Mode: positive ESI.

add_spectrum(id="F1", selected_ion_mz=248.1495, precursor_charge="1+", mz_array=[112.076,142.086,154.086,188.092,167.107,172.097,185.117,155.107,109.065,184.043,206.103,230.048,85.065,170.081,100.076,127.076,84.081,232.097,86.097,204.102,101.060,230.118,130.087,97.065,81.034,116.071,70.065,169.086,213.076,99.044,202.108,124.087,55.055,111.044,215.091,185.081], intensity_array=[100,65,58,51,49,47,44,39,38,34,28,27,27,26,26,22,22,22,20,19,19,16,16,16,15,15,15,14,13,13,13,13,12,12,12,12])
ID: Ion formula probably C11H22NO5+. Confidence 0.78. Eluted at 0.7 min.

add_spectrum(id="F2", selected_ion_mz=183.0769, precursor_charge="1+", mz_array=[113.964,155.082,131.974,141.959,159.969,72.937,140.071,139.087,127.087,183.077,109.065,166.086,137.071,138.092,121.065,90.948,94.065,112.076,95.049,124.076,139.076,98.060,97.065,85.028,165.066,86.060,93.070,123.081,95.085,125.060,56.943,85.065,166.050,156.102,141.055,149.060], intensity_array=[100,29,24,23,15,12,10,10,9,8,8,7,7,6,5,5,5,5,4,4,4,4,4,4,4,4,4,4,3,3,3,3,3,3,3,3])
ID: Ion formula probably C8H11N2O3+. This ion alone may not settle the call. Some main peaks are unassigned, so the spectrum may be mixed. Eluted at 0.8 min.

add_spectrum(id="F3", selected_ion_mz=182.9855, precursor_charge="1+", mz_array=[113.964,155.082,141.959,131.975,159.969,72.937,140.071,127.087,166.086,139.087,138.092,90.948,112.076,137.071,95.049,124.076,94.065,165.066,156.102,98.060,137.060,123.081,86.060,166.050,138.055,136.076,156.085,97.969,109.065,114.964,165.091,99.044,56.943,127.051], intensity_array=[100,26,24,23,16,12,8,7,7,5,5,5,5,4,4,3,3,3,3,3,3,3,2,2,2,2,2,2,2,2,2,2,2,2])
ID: Reads as inorganic or metal-containing ion. Confidence 0.80. Eluted at 0.8 min.

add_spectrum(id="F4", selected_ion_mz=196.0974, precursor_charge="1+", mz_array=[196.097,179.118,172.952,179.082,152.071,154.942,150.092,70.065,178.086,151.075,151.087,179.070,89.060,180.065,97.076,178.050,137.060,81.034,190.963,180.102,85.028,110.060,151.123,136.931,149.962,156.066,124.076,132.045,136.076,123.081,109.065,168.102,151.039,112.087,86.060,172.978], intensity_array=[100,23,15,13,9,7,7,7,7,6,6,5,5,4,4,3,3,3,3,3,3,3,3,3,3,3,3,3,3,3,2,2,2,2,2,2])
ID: Ion formula probably C10H14NO3+. Eluted at 0.8 min.

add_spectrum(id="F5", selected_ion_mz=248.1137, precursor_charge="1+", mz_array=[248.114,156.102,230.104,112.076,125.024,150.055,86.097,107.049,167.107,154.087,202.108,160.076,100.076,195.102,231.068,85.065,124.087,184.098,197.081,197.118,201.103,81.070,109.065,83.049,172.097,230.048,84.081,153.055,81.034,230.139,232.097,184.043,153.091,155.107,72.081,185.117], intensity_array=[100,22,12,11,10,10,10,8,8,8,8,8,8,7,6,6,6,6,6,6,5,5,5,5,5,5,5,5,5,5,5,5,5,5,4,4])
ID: Ion formula probably C11H14N5O2+. A better scan would help confirm this. Eluted at 0.9 min.

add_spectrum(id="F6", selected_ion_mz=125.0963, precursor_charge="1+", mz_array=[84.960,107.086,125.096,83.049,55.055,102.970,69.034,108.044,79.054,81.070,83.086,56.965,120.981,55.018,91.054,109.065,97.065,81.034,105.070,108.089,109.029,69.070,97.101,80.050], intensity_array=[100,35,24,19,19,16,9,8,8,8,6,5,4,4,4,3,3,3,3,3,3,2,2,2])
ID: C8H13O+; most likely C8H12O as [M+H]+. No structure assigned. Some main peaks are unassigned, so the spectrum may be mixed. Eluted at 0.9 min.

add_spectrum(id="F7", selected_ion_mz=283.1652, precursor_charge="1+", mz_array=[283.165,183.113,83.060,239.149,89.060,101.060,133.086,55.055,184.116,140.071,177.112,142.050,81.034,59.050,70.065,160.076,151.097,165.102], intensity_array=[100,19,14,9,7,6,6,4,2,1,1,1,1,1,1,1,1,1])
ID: Ion formula probably C14H23N2O4+. This ion alone may not settle the call. Confidence 0.74. Eluted at 1.0 min.

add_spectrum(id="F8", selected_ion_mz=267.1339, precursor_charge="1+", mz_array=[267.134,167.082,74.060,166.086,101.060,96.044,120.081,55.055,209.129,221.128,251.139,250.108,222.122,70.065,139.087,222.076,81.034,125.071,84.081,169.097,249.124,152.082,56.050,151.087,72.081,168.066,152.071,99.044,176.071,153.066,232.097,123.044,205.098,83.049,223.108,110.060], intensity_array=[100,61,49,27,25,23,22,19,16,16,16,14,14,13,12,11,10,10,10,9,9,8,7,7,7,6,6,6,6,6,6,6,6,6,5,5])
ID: Tentatively H-Thr-Phe-OH, CC(O)C(N)C(=O)NC(Cc1ccccc1)C(=O)O or a related isomer (C13H18N2O4, [M+H]+). Class: Carboxylic acids and derivatives. Confidence 0.60. Eluted at 1.0 min.
Structure candidates for C13H18N2O4 [M+H]+, most likely first: 60% H-Thr-Phe-OH, CC(O)C(N)C(=O)NC(Cc1ccccc1)C(=O)O | 40% other
